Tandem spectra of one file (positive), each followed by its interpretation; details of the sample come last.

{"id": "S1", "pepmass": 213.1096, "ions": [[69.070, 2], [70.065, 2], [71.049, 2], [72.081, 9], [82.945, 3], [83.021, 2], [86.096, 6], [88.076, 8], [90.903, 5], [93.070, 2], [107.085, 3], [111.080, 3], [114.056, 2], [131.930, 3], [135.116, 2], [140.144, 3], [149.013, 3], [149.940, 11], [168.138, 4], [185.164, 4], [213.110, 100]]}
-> Small ions: 88.076 C4H10NO+, 72.081 C4H10N+, 71.049 C4H7O+, 70.065 C4H8N+, 69.070 C5H9+. Commonly read as 70.065 (proline immonium), though other structures fit. tR 163 s.

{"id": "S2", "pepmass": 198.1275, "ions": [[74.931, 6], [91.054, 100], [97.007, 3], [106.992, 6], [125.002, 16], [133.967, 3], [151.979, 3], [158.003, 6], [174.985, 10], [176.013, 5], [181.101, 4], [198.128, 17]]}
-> Tentative composition C14H16N+. This spectrum alone may not be enough to confirm it. tR 167 s.
Peak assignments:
91.054 C7H7+
181.101 C14H13+ (loss of NH3)
198.128 C14H16N+ (precursor)

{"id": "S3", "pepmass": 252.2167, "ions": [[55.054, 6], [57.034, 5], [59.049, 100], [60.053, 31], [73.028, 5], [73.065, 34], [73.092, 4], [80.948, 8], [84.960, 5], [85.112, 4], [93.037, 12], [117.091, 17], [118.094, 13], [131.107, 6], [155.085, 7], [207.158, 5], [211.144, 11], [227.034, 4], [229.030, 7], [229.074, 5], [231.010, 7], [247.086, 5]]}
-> No confident match or formula. tR 167 s.

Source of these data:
Mass spectrometer: Q Exactive Plus
Run type: blank
Method: Q Exactive Plus, positive ESI
Study: 18 Bacterial Strains 03092020
Keywords: marine, bacteria
